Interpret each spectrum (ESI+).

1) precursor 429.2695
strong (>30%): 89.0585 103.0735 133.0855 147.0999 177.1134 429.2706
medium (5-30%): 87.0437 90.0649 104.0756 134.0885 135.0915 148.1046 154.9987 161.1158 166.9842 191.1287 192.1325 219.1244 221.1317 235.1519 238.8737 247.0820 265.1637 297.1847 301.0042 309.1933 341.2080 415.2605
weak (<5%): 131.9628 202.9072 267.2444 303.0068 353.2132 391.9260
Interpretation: Ranked ion formulas (unconfirmed): C20H37N4O6+, score 0.11. By mass alone: 133.0855 C6H13O3+, 89.0585 C4H9O2+, 87.0437 C4H7O2+. It comes off at 3.9 min.

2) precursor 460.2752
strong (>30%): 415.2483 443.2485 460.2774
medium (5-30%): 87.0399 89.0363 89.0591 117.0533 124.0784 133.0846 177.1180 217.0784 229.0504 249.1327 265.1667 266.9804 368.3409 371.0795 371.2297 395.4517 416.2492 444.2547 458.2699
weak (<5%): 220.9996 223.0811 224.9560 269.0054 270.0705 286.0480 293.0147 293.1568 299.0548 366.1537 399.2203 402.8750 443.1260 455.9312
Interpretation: By mass alone: 117.0533 C5H9O3+, 89.0591 C4H9O2+. It comes off at 3.9 min.

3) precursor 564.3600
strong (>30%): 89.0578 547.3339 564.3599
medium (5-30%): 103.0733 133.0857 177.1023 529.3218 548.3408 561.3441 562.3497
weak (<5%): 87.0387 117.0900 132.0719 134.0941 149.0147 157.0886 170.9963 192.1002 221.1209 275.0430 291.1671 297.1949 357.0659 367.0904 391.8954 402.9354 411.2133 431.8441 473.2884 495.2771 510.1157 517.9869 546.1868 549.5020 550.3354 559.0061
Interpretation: Ranked ion formulas (unconfirmed): C28H51N3NaO7+, score 0.40. Precursor loses H2O + NH3 to 529.3218. By mass alone: 133.0857 C6H13O3+, 117.0900 C6H13O2+. It comes off at 4.0 min.

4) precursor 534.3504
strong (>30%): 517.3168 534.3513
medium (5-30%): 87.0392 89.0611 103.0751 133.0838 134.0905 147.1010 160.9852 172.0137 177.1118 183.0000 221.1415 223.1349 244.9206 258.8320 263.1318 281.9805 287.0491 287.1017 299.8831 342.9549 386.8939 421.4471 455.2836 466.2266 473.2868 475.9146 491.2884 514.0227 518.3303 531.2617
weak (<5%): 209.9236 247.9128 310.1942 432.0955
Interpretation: Ion formula probably C25H54NNaO7P+. This spectrum alone may not be enough to confirm it. It comes off at 4.0 min.

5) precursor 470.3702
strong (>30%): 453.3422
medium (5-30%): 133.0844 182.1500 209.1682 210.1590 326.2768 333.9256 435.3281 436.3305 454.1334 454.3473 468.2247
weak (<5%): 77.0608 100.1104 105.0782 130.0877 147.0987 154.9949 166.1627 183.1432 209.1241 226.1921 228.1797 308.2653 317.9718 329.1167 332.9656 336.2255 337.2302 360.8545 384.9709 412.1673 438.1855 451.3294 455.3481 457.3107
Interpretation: Tentatively O=C1CCCCC(=O)NCCCCCCNC(=O)CCCCC(=O)NCCCCCCN1 (C24H44N4O4, [M+NH4]+). A better scan would help confirm this. It comes off at 4.0 min.
Structure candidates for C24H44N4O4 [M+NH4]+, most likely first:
O=C1CCCCC(=O)NCCCCCCNC(=O)CCCCC(=O)NCCCCCCN1 51%
not listed 49%
Peak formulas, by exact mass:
210.1590 = C11H20N3O+
326.2768 = C18H36N3O2+
435.3281 = C24H43N4O3+ loss of H2O + NH3
453.3422 = C24H45N4O4+ loss of NH3

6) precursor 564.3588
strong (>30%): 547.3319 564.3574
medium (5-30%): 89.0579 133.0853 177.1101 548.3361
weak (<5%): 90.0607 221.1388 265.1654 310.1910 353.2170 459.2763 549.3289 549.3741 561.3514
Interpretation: Ion formula C24H54NO13+; adduct and structure open. A better scan would help confirm this. It comes off at 4.0 min.

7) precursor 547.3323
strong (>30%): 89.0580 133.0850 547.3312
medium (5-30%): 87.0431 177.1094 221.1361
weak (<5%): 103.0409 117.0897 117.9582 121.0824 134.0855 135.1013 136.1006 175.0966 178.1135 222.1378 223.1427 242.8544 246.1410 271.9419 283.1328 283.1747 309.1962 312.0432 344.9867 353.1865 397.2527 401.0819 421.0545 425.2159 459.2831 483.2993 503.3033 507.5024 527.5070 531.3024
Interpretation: Likely dodecaethylene glycol, OCCOCCOCCOCCOCCOCCOCCOCCOCCOCCOCCOCCO (C24H50O13, [M+H]+). It comes off at 4.0 min.

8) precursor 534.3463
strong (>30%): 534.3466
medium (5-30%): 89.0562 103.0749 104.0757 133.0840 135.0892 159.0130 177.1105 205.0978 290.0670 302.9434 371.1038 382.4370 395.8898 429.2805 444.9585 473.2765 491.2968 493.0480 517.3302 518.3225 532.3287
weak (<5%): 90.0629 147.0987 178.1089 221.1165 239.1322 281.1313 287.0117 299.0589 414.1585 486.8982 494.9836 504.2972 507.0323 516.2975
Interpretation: Ion formula probably C23H52NO12+. It comes off at 4.0 min.

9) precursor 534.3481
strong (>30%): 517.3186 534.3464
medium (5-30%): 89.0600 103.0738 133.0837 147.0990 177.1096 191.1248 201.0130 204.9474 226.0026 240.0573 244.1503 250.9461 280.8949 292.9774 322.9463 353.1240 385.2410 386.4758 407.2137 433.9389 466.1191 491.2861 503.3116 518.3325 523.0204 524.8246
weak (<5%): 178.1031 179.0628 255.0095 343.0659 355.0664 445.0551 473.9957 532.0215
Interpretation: Ion formula probably C23H52NO12+. A better scan would help confirm this. It comes off at 4.0 min.

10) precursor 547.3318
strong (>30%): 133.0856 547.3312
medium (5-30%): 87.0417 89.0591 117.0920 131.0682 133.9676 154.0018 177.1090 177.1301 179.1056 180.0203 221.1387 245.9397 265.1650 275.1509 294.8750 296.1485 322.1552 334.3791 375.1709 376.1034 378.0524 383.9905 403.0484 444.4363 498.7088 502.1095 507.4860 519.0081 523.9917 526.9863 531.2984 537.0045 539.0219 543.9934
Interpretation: Tentatively dodecaethylene glycol, OCCOCCOCCOCCOCCOCCOCCOCCOCCOCCOCCOCCO (C24H50O13, [M+H]+). It comes off at 4.0 min.

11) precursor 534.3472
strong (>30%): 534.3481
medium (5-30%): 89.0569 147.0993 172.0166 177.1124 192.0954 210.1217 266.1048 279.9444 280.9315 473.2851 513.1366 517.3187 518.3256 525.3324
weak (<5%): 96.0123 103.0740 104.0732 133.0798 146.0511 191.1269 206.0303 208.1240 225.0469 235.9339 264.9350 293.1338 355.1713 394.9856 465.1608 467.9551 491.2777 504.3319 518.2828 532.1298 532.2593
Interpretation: Precursor loses NH3 to 517.3187. It comes off at 4.0 min.

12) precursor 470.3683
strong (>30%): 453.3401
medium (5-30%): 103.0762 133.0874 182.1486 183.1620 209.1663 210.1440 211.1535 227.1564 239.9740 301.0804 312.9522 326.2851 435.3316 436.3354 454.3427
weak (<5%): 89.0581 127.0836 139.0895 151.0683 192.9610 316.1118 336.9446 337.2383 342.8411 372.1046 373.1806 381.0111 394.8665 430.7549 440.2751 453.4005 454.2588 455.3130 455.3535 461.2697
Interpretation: Tentatively O=C1CCCCC(=O)NCCCCCCNC(=O)CCCCC(=O)NCCCCCCN1 (C24H44N4O4, [M+NH4]+). Class: Lactams. A better scan would help confirm this. It comes off at 4.0 min.
Structure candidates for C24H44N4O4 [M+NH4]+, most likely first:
O=C1CCCCC(=O)NCCCCCCNC(=O)CCCCC(=O)NCCCCCCN1 60%
not listed 40%
Peak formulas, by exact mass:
210.1440 = C7H20N3O4+
211.1535 = C10H19N4O+
435.3316 = C24H43N4O3+ loss of H2O + NH3
453.3401 = C24H45N4O4+ loss of NH3

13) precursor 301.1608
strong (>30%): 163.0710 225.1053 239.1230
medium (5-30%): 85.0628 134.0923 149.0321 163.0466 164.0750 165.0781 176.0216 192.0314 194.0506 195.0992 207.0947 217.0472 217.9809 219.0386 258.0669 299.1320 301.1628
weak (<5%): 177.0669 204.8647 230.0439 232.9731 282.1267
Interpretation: Ion C11H21N6O4+, likely [M+H]+ of C11H20N6O4; structure open. A better scan would help confirm this. It comes off at 4.0 min.
Structure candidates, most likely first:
COCNc1nc(N(CO)COC)nc(N(CO)COC)n1 as [M+H-H2O]+ 15%
COCNc1nc(NC(C)=O)nc(N(COC)COC)n1 as [M+H]+ 6%
COCN(CO)c1nc(NCO)nc(N(COC)COC)n1 as [M+H-H2O]+ 5%
COCNc1nc(N(C)COC)nc(N(C=O)COC)n1 as [M+H]+ 3%
not listed 71%
Peak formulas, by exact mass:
134.0923 = C4H12N3O2+
195.0992 = C9H13N3O2+•
239.1230 = C9H15N6O2+ loss of C2H6O2
301.1628 = C11H21N6O4+ precursor

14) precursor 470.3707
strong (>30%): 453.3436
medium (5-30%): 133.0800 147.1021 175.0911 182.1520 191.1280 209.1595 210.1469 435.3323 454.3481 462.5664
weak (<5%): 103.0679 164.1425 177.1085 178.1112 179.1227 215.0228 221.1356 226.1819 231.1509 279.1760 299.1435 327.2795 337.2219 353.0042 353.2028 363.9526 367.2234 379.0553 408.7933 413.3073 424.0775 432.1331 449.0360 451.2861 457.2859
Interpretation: Ion formula probably C24H48N5O4+. A better scan would help confirm this. It comes off at 4.0 min.

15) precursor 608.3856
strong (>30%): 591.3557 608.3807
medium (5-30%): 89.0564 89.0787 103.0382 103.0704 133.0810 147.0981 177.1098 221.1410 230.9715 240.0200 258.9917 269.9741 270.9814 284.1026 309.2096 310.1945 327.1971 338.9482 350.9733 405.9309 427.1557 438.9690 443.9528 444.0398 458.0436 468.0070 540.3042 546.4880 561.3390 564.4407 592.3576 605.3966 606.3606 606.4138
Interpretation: Ion formula probably C26H58NO14+. A better scan would help confirm this. It comes off at 4.1 min.

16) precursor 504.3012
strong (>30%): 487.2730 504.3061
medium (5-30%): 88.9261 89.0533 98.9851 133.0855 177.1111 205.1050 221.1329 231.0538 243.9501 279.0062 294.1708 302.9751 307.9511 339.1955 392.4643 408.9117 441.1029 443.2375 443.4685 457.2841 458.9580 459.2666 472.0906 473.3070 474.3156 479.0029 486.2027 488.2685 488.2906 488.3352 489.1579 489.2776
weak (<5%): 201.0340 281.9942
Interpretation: Precursor loses NH3 to 487.2730. By mass alone: 133.0855 C6H13O3+. It comes off at 4.1 min.

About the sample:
MS platform: maXis
Run type: blank
Method: maXis
Project: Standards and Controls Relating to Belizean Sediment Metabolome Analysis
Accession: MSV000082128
